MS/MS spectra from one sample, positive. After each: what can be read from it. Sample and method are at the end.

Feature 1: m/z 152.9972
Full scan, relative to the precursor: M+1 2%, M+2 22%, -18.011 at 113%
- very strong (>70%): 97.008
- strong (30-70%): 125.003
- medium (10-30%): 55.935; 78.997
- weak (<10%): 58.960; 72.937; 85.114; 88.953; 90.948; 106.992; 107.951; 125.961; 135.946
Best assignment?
Neutral losses: CO to 125.003, C2H2O3 to 78.997. Eluted at 3.5 min. CE 40.

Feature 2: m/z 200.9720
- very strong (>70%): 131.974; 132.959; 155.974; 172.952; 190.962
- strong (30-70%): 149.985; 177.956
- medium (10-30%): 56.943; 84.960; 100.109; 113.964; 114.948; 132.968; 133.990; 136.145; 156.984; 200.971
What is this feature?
Likely inorganic or metal-containing ion. (p = 0.80). Eluted at 3.6 min. CE 40.

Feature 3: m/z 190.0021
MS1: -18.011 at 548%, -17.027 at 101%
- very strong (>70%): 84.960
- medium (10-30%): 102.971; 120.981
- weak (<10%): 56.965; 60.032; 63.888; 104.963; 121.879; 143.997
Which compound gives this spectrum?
Likely inorganic or metal-containing ion. (p = 0.80). Eluted at 3.7 min. CE 40.

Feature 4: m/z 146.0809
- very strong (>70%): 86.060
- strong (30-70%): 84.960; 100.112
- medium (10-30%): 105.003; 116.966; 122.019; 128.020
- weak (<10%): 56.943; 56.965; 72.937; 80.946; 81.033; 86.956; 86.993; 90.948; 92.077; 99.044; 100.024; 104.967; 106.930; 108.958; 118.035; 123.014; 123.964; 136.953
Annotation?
Ion C6H12NO3+, likely [M+H]+ of C6H11NO3; structure open. Much of the strong signal is not assigned to this ion. The spectrum may be mixed. Eluted at 3.5 min. CE 40.

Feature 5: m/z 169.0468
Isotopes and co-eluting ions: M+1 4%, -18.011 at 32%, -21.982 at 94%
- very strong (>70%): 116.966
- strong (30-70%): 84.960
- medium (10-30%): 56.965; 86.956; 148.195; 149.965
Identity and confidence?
Ion formula probably C6H10NaO4+. This ion alone may not settle the call. Much of the strong signal is not assigned to this ion. Eluted at 3.7 min. CE 40.

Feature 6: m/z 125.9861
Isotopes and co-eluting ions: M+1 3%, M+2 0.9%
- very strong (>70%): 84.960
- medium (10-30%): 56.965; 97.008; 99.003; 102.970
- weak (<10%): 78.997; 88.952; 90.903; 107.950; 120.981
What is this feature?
Likely inorganic or metal-containing ion. (p = 0.80). Eluted at 3.5 min. CE 40.

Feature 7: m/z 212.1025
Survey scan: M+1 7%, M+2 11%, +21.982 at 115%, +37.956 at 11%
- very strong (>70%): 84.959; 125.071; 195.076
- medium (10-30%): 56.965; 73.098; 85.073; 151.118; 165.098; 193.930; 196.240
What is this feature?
Ion formula probably C9H14N3O3+. Much of the strong signal is not assigned to this ion. Eluted at 3.6 min. CE 40.

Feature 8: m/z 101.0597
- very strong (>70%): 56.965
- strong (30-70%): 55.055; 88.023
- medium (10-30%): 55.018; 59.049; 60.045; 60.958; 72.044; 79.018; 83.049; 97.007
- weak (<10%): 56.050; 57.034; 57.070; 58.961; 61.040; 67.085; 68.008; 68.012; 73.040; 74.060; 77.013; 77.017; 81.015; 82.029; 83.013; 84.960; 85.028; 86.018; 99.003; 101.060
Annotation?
Ion C5H9O2+, likely [M+H]+ of C5H8O2; structure open. Much of the strong signal is not assigned to this ion. The spectrum may be mixed. Eluted at 3.7 min. CE 40.

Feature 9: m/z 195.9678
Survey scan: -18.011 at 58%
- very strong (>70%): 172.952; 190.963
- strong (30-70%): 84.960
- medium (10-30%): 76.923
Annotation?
Likely inorganic or metal-containing ion. (p = 0.65). Eluted at 3.7 min. CE 40.

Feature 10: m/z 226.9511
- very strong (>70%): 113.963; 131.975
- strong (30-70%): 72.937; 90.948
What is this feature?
Likely inorganic or metal-containing ion. (p = 0.80) The spectrum may be mixed. Eluted at 3.5 min. CE 40.

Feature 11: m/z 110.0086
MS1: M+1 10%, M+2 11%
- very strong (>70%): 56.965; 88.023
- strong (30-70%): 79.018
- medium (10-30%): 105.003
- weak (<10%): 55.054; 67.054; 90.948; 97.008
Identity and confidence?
Unknown. Eluted at 3.7 min. CE 40.

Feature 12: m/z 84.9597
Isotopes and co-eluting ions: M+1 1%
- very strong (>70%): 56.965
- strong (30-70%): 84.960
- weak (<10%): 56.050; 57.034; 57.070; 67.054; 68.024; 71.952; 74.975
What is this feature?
Likely inorganic or metal-containing ion. (p = 0.80). Eluted at 3.7 min. CE 40.

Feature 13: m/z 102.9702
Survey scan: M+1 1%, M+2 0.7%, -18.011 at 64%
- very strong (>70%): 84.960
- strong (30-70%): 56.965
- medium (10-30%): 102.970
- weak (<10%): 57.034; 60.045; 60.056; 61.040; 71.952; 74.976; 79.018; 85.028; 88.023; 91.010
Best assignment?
Neutral losses: H2O to 84.960, CH2O2 to 56.965. Eluted at 3.5 min. CE 40.

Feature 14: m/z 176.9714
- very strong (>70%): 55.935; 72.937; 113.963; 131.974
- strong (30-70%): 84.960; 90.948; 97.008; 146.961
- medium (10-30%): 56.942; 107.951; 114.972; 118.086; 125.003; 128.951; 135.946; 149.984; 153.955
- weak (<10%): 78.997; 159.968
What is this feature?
Likely inorganic or metal-containing ion. (p = 0.80) The spectrum may be mixed. Eluted at 3.7 min. CE 40.

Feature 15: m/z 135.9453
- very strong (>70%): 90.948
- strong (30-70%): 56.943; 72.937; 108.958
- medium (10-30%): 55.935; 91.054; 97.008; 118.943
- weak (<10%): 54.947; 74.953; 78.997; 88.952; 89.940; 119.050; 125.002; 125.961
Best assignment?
Likely inorganic or metal-containing ion. (p = 0.80) The spectrum may be mixed. Eluted at 3.5 min. CE 40.

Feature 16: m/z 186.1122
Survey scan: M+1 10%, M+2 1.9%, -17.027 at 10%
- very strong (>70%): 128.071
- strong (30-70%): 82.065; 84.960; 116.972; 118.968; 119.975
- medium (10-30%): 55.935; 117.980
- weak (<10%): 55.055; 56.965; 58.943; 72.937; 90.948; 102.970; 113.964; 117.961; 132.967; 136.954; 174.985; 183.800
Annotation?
Ion C9H16NO3+, likely [M+H]+ of C9H15NO3; structure open. Much of the strong signal is not assigned to this ion. Eluted at 3.7 min. CE 40.

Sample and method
Organism or sample type: Canis lupus familiaris
Instrument: Thermo Q Exactive Orbitrap
Material: serum
Run details: chromatography: Reversed phase; ACE Excel 2 C18-PFP (100 x 2.1mm, 2um)
Title: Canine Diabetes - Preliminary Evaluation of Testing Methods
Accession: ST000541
